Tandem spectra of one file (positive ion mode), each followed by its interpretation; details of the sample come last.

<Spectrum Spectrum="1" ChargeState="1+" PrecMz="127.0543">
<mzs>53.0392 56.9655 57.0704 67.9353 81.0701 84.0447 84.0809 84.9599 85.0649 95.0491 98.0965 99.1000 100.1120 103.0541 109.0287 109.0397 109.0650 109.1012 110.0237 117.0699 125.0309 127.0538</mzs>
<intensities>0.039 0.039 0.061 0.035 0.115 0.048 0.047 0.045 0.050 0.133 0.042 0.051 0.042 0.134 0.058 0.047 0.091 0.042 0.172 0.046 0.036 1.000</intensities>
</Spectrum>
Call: Low-mass fragments fit 53.0392 C4H5+. RT 145 s.

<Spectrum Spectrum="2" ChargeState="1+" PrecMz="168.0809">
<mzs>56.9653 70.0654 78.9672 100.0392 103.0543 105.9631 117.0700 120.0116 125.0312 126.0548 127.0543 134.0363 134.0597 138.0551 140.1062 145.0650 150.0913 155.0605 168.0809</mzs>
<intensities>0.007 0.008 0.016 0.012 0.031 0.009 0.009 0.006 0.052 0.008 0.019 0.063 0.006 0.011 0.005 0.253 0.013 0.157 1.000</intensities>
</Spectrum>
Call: Low-mass fragments fit 127.0543 C10H7+. RT 145 s.

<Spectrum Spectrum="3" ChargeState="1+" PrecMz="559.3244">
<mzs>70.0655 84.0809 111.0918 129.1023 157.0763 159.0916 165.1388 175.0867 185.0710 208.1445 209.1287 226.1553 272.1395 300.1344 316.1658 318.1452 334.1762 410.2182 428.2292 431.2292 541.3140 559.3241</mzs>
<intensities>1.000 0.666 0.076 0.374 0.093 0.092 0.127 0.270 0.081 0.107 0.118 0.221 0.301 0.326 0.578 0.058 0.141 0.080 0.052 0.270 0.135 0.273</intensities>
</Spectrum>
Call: Best ion formula, uncertain: C28H43N6O6+. RT 146 s.
Annotated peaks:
70.0655 C4H8N+
84.0809 C5H10N+
111.0918 C6H11N2+
129.1023 C6H13N2O+
157.0763 C10H9N2+
159.0916 C10H11N2+
165.1388 C10H17N2+
175.0867 C10H11N2O+
185.0710 C11H9N2O+
208.1445 C11H18N3O+
209.1287 C11H17N2O2+
226.1553 C11H20N3O2+
272.1395 C15H18N3O2+
300.1344 C16H18N3O3+
316.1658 C17H22N3O3+
318.1452 C16H20N3O4+
334.1762 C17H24N3O4+
410.2182 C22H28N5O3+
428.2292 C22H30N5O4+
431.2292 C22H31N4O5+
541.3140 C28H41N6O5+ loss of H2O
559.3241 C28H43N6O6+ precursor

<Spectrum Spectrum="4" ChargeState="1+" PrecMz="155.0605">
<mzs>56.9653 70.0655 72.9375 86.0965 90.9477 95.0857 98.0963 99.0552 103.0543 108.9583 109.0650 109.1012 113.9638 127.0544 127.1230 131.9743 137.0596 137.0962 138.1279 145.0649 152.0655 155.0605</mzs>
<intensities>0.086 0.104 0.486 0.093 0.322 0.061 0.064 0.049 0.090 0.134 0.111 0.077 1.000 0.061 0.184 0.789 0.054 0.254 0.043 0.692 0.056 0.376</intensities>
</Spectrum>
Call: Low-mass fragments fit 127.0544 C10H7+, 95.0857 C7H11+. RT 147 s.

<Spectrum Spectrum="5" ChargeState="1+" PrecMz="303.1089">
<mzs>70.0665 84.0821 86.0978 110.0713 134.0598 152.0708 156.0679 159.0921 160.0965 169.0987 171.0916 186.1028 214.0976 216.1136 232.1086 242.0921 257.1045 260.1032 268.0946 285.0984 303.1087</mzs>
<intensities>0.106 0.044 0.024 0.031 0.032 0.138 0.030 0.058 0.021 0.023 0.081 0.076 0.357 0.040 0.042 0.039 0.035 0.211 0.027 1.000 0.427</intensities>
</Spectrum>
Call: [M+H]+ of C14H14N4O4; best candidate, uncertain: Cc1cc2nc3c(=O)[nH]c(=O)nc-3n(CC(O)O)c2cc1C. Likely class: Pteridines and derivatives. RT 155 s.
Annotated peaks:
152.0708 C8H10NO2+
159.0921 C10H11N2+
171.0916 C11H11N2+
186.1028 C11H12N3+
214.0976 C12H12N3O+ loss of C2H3NO3
232.1086 C12H14N3O2+ loss of C2HNO2
260.1032 C13H14N3O3+ loss of HNCO
285.0984 C14H13N4O3+ loss of H2O
303.1087 C14H15N4O4+ precursor
Structure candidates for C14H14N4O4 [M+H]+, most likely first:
Cc1cc2nc3c(=O)[nH]c(=O)nc-3n(CC(O)O)c2cc1C, p=57%
none of these, p=43%

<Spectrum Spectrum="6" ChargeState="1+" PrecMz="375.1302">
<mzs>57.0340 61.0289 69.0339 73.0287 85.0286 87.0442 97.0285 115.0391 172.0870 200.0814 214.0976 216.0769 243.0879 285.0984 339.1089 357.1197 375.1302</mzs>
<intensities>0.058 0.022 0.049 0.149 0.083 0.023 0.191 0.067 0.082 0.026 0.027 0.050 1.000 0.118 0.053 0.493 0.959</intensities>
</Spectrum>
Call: Ion C17H19N4O6+, likely [M+H]+ of C17H18N4O6; structure open. RT 155 s.
Annotated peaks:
57.0340 C3H5O+
69.0339 C4H5O+
73.0287 C3H5O2+
85.0286 C4H5O2+
97.0285 C5H5O2+
115.0391 C5H7O3+
172.0870 C10H10N3+
216.0769 C11H10N3O2+
243.0879 C12H11N4O2+
285.0984 C14H13N4O3+ loss of C3H6O3
339.1089 C17H15N4O4+ loss of 2 H2O
357.1197 C17H17N4O5+ loss of H2O
375.1302 C17H19N4O6+ precursor
Structure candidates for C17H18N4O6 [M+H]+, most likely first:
Vitamin B2 aldehyde, Cc1cc2nc3c(=O)[nH]c(=O)nc-3n(CC(O)C(O)C(O)C=O)c2cc1C, p=30%
Cc1cc2nc3c(=O)[nH]c(=O)nc-3n(CC3OC(O)C(O)C3O)c2cc1C, p=14%
none of these, p=56%

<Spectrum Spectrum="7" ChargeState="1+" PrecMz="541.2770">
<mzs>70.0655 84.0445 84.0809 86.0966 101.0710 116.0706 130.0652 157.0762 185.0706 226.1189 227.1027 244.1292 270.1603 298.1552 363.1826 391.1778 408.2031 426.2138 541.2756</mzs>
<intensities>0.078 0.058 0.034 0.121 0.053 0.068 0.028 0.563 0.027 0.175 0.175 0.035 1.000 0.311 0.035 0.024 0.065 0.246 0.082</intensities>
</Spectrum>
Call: Candidate ion formulas, none certain: C27H37N6O6+ (score 0.20, explains 100%). Low-mass fragments fit 157.0762 C10H9N2+, 116.0706 C5H10NO2+, 101.0710 C4H9N2O+, 86.0966 C5H12N+, 84.0445 C4H6NO+, 70.0655 C4H8N+. RT 156 s.

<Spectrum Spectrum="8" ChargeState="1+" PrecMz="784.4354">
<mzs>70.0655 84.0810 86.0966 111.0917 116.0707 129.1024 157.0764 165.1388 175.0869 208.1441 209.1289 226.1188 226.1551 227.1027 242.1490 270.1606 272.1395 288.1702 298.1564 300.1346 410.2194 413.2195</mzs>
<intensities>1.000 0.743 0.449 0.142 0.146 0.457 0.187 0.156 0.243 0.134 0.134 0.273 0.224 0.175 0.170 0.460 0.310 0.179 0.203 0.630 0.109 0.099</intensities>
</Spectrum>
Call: Low-mass fragments fit 165.1388 C10H17N2+, 157.0764 C10H9N2+, 129.1024 C6H13N2O+, 116.0707 C5H10NO2+, 111.0917 C6H11N2+, 86.0966 C5H12N+, 84.0810 C5H10N+, 70.0655 C4H8N+. Commonly read as 86.0966 (leucine or isoleucine immonium), 84.0810 (lysine or pipecolate immonium), 70.0655 (proline immonium), though other structures fit. RT 156 s.

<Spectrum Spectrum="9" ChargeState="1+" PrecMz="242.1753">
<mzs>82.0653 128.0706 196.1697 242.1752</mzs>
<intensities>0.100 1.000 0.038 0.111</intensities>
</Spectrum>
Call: Ion C13H24NO3+, likely [M+H]+ of C13H23NO3; structure open. RT 159 s.
Annotated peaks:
82.0653 C5H8N+
128.0706 C6H10NO2+
242.1752 C13H24NO3+ precursor

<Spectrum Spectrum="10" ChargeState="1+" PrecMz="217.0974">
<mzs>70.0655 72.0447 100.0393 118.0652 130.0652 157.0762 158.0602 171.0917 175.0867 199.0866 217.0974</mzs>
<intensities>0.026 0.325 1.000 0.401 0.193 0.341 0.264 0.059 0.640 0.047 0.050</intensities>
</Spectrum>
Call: [M+H]+ of C12H12N2O2; best candidate, uncertain: N-Acetyl-beta-oxotryptamine, CC(=O)NCC(=O)c1c[nH]c2ccccc12. RT 170 s.
Annotated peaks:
72.0447 C3H6NO+
100.0393 C4H6NO2+
118.0652 C8H8N+ loss of C4H5NO2
130.0652 C9H8N+ loss of C3H5NO2
157.0762 C10H9N2+ loss of C2H4O2
158.0602 C10H8NO+ loss of C2H5NO
171.0917 C11H11N2+ loss of CH2O2
175.0867 C10H11N2O+ loss of C2H2O
199.0866 C12H11N2O+ loss of H2O
217.0974 C12H13N2O2+ precursor
Structure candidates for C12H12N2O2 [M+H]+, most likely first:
N-Acetyl-beta-oxotryptamine, CC(=O)NCC(=O)c1c[nH]c2ccccc12, p=70%
N-[(1S)-1-(1H-indol-3-yl)-2-oxoethyl]acetamide, CC(=O)NC(C=O)c1c[nH]c2ccccc12, p=4%
none of these, p=26%

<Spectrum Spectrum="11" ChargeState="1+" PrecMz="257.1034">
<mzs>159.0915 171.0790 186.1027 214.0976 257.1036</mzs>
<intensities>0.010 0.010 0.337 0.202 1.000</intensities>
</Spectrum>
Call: [M+H]+ of C13H12N4O2, probably Lumiflavin, Cc1cc2nc3c(O)nc(=O)nc-3n(C)c2cc1C. RT 171 s.
Annotated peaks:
186.1027 C11H12N3+ loss of C2HNO2
214.0976 C12H12N3O+ loss of HNCO
257.1036 C13H13N4O2+ precursor
Structure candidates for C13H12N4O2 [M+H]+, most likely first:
Lumiflavin, Cc1cc2nc3c(O)nc(=O)nc-3n(C)c2cc1C, p=82%
none of these, p=18%

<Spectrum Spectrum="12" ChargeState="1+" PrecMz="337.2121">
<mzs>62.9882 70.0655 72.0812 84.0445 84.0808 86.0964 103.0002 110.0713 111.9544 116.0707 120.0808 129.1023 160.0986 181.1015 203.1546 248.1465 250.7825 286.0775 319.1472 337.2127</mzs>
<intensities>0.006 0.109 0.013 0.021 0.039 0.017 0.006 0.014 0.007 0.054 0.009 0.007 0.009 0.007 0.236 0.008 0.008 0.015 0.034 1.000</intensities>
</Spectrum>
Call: Best ion formula, uncertain: C18H29N2O4+. The call may need more than this one scan. RT 174 s.
Annotated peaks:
70.0655 C4H8N+
72.0812 C4H10N+
84.0445 C4H6NO+
84.0808 C5H10N+
86.0964 C5H12N+
116.0707 C5H10NO2+
203.1546 C13H19N2+
337.2127 C18H29N2O4+ precursor

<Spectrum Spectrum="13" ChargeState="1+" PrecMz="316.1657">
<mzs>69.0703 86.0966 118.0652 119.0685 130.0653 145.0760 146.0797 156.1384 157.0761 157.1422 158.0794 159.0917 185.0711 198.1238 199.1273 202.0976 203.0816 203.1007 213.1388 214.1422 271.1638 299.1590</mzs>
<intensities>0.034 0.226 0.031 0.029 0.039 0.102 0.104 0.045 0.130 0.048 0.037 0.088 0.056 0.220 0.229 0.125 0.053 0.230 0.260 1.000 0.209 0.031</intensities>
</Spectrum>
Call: Composition C17H22N3O3+; not identified further. A better scan would help confirm this. RT 176 s.

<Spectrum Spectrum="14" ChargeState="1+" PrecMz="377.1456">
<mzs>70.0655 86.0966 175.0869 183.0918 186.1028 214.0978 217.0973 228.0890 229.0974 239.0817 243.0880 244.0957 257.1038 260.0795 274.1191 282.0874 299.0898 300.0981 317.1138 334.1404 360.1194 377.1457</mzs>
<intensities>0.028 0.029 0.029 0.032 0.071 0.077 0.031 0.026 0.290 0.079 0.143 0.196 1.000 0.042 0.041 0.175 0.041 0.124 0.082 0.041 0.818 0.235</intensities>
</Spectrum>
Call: [M+H]+ of C17H20N4O6, probably Riboflavin, Cc1cc2nc3c(=O)[nH]c(=O)nc-3n(CC(O)C(O)C(O)CO)c2cc1C. RT 180 s.
Annotated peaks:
186.1028 C11H12N3+
214.0978 C12H12N3O+
229.0974 C13H13N2O2+
239.0817 C14H11N2O2+
243.0880 C12H11N4O2+
244.0957 C12H12N4O2+•
257.1038 C13H13N4O2+
274.1191 C14H16N3O3+
282.0874 C15H12N3O3+ loss of C2H9NO3
300.0981 C15H14N3O4+ loss of C2H7NO2
317.1138 C16H17N2O5+ loss of CH4N2O
334.1404 C16H20N3O5+ loss of HNCO
360.1194 C17H18N3O6+ loss of NH3
377.1457 C17H21N4O6+ precursor
Structure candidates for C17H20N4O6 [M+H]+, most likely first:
Riboflavin, Cc1cc2nc3c(=O)[nH]c(=O)nc-3n(CC(O)C(O)C(O)CO)c2cc1C, p=83%
none of these, p=17%

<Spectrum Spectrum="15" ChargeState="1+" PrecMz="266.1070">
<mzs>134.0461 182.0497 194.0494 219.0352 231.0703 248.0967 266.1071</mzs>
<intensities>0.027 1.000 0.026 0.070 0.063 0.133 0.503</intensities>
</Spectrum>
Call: [M+H]+ of C11H15N5OS, probably CSc1nc(NCC=C(C)CO)c2[nH]cnc2n1. RT 183 s.
Annotated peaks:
182.0497 C6H8N5S+ loss of C5H8O
231.0703 C11H11N4S+ loss of H2O + NH3
248.0967 C11H14N5S+ loss of H2O
266.1071 C11H16N5OS+ precursor
Structure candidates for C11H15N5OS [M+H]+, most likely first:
CSc1nc(NCC=C(C)CO)c2[nH]cnc2n1, p=80%
none of these, p=20%

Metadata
Organism listed for the study: Bacteria
Instrument: Q Exactive
Strain: JB182
Treatment: iron added
Project: Cheese culture extracts 20190516
